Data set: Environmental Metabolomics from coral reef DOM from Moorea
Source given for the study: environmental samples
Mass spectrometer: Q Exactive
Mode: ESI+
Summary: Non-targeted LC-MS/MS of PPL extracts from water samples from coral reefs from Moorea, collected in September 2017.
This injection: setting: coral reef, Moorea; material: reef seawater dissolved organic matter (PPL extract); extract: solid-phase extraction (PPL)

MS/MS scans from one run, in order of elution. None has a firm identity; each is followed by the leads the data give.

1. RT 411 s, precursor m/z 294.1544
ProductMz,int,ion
157.0499,100,C7H9O4+ (C5H15NO3 lost)
203.0919,16,C9H15O5+ (C3H9NO2 lost)
133.0498,10,C5H9O4+ (C7H15NO3 lost)
129.0185,4,C5H5O4+ (C7H19NO3 lost)
[M+NH4]+ of C12H20O7, probably Triethyl citrate, CCOC(=O)CC(O)(CC(=O)OCC)C(=O)OCC. Class: Carboxylic acids and derivatives.
Possible structures for C12H20O7 [M+NH4]+ (probability): 0.88 Triethyl citrate, CCOC(=O)CC(O)(CC(=O)OCC)C(=O)OCC; 0.12 not listed

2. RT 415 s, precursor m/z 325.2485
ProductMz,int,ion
273.1851,100,
290.2117,73,C18H28NO2+ (H2O + NH3 lost)
255.1746,59,
272.2014,45,C18H26NO+ (2 H2O + NH3 lost)
325.2484,33,C18H33N2O3+ precursor
291.1954,33,
147.1171,31,C11H15+ (C7H18N2O3 lost)
175.1121,30,C12H15O+ (C6H18N2O2 lost)
237.1645,28,
133.1014,27,C10H13+ (C8H20N2O3 lost)
161.0963,27,C11H13O+ (C7H20N2O2 lost)
135.1170,26,C10H15+ (C8H18N2O3 lost)
121.1013,26,C9H13+
171.1171,23,C13H15+ (C5H18N2O3 lost)
189.1276,22,
227.1799,22,C17H23+ (CH10N2O3 lost)
145.1015,19,C11H13+ (C7H20N2O3 lost)
95.0858,19,C7H11+
Likely formula C18H32N2O3 ([M+H]+, ion C18H33N2O3+). This scan alone may not settle the call.

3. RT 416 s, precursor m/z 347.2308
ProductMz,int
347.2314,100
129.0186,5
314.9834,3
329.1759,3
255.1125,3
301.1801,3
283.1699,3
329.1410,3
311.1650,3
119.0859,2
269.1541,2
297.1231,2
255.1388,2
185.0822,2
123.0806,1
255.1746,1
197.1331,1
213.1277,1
Tentative composition C18H32N2NaO3+. This ion alone may not settle the call.

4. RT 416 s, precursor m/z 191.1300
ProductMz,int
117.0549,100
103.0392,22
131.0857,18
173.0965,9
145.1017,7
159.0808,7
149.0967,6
Fragments with one fitting formula: 149.0967 C10H13O+, 145.1017 C11H13+, 131.0857 C10H11+, 117.0549 C5H9O3+, 103.0392 C4H7O3+.

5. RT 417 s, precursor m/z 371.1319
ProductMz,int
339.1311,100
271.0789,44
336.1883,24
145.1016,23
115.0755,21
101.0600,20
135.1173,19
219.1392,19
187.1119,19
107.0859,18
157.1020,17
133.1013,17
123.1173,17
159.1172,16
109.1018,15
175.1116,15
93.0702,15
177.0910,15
Fragments with one fitting formula: 159.1172 C12H15+, 157.1020 C12H13+, 145.1016 C11H13+, 135.1173 C10H15+, 133.1013 C10H13+, 123.1173 C9H15+, 115.0755 C6H11O2+, 109.1018 C8H13+, 107.0859 C8H11+, 101.0600 C5H9O2+, 93.0702 C7H9+.

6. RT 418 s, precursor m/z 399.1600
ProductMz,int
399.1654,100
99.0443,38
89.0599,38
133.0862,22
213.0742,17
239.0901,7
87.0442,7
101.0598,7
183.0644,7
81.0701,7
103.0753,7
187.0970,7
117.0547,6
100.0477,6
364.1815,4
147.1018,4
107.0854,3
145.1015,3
Fragments with one fitting formula: 147.1018 C7H15O3+, 145.1015 C11H13+, 133.0862 C6H13O3+, 117.0547 C5H9O3+, 107.0854 C8H11+, 103.0753 C5H11O2+, 101.0598 C5H9O2+, 99.0443 C5H7O2+, 89.0599 C4H9O2+, 87.0442 C4H7O2+, 81.0701 C6H9+.

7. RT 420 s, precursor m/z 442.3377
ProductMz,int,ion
117.0912,100,C6H13O2+
175.1332,39,C9H19O3+
233.1752,12,C12H25O4+
425.3117,11,C21H45O8+ (NH3 lost)
115.0755,9,C6H11O2+
251.1854,5,C12H27O5+ (C9H21NO3 lost)
[M+NH4]+ of C21H44O8, probably PPG (7), CC(O)COC(C)COC(C)COC(C)COC(C)COC(C)COC(C)CO. Class: Organooxygen compounds.
Possible structures for C21H44O8 [M+NH4]+ (probability): 0.76 PPG (7), CC(O)COC(C)COC(C)COC(C)COC(C)COC(C)COC(C)CO; 0.04 CC(O)COCC(C)OCC(C)OCC(C)OCC(C)OCC(C)OCC(C)O; 0.20 not listed

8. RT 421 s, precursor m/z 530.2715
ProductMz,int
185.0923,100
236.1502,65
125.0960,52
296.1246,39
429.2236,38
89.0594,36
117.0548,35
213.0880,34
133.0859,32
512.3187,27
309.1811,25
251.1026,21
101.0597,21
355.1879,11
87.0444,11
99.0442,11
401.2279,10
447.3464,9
Precursor loses C5H7NO3 to 401.2279. Fragments with one fitting formula: 133.0859 C6H13O3+, 125.0960 C8H13O+, 117.0548 C5H9O3+, 101.0597 C5H9O2+, 99.0442 C5H7O2+, 89.0594 C4H9O2+, 87.0444 C4H7O2+. Tentative formulas, best first: C24H40N3O10+ 0.28.
